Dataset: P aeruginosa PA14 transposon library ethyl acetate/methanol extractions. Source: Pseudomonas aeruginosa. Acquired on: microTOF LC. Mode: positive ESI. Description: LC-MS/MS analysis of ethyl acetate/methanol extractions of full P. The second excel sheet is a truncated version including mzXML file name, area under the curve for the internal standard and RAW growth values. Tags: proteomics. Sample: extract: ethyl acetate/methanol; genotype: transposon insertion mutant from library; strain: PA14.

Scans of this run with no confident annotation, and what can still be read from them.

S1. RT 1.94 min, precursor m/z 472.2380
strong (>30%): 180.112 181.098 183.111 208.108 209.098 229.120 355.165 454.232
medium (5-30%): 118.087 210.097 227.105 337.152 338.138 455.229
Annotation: Tentative composition C20H34N5O8+. This scan alone may not settle the call. Confidence 0.83.
Annotated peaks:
- 454.232 = C20H32N5O7+ loss of H2O
- 337.152 = C15H21N4O5+
- 209.098 = C15H13O+
- 208.108 = C10H14N3O2+
- 181.098 = C9H13N2O2+
- 180.112 = C9H14N3O+
- 118.087 = C5H12NO2+

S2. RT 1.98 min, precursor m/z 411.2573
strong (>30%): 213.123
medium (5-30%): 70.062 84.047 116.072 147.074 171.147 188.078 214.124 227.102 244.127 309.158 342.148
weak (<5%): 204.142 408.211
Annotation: Tentatively CC(C)C(N)C(=O)NC(C(=O)N1CCCC1C(=O)N1CCCC1C(=O)O)C(C)C or a related isomer (C20H34N4O5, [M+H]+). Likely class: Polypeptides. This scan alone may not settle the call. Confidence 0.57.
Annotated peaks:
- 309.158 = C14H21N4O4+
- 244.127 = C10H18N3O4+
- 227.102 = C10H15N2O4+
- 213.123 = C10H17N2O3+
- 116.072 = C5H10NO2+
Ranked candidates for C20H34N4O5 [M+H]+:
- 0.57 CC(C)C(N)C(=O)NC(C(=O)N1CCCC1C(=O)N1CCCC1C(=O)O)C(C)C
- 0.43 other

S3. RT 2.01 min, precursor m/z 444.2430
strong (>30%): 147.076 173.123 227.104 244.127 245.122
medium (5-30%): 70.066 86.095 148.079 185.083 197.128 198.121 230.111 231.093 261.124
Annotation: C19H34N5O7+; most likely C19H33N5O7 as [M+H]+. No structure assigned. This scan alone may not settle the call. Confidence 0.88.
Annotated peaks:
- 245.122 = C9H17N4O4+
- 197.128 = C10H17N2O2+
- 147.076 = C5H11N2O3+
- 86.095 = C5H12N+
- 70.066 = C4H8N+
Ranked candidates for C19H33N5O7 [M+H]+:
- 0.06 CC(C)C(NC(=O)C(N)C(C)O)C(=O)N1CCCC1C(=O)NC(CCC(N)=O)C(=O)O (in silico)
- 0.04 CCC(C)C(NC(=O)C(N)CO)C(=O)N1CCCC1C(=O)NC(CCC(N)=O)C(=O)O (in silico)
- 0.90 other
